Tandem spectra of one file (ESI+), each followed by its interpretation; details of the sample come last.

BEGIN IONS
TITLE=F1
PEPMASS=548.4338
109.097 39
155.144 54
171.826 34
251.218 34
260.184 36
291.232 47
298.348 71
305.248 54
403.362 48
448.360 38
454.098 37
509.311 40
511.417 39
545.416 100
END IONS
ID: No formula scored well. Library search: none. Eluted at 336 s.

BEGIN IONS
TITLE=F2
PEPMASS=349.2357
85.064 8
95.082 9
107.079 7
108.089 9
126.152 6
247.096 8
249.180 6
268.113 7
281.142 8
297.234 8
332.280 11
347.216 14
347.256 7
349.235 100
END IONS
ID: Best ion formula, uncertain: C19H34NaO4+. This ion alone may not settle the call. Eluted at 275 s.

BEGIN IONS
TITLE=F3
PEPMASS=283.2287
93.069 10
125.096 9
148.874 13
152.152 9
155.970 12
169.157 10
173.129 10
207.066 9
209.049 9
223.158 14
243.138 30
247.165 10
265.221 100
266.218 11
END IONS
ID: No formula scored well. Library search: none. Eluted at 267 s.

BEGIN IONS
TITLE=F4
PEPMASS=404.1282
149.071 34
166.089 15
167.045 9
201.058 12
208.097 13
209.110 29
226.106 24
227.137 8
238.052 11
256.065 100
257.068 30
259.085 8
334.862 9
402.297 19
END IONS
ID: Best ion formula, uncertain: C19H22N3O5S+. Eluted at 183 s.
Assigned peaks: 256.065 C11H14NO4S+; 238.052 C11H12NO3S+; 226.106 C11H16NO4+; 209.110 C11H17N2S+; 208.097 C11H14NO3+; 201.058 C9H13O3S+; 167.045 C7H7N2O3+; 149.071 C8H9N2O+
Candidates for C19H21N3O5S [M+H]+, with the chance of each: CCOC(=O)c1cnc(CS(=O)c2nc3ccc(OC)cc3[nH]2)c(C)c1OC (in silico) (0.11); COc1ccc2nc(S(=O)Cc3ncc(COC(C)=O)c(OC)c3C)[nH]c2c1 (in silico) (0.05); something else (0.84)

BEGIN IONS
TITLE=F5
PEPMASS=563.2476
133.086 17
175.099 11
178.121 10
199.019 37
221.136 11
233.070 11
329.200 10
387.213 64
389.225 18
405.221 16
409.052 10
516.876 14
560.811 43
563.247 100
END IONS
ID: Best ion formula, uncertain: C27H40NaO11+. This ion alone may not settle the call. Eluted at 180 s.

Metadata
Sample origin: Homo sapiens
Instrument: maXis
Dataset: DrugMetabolism
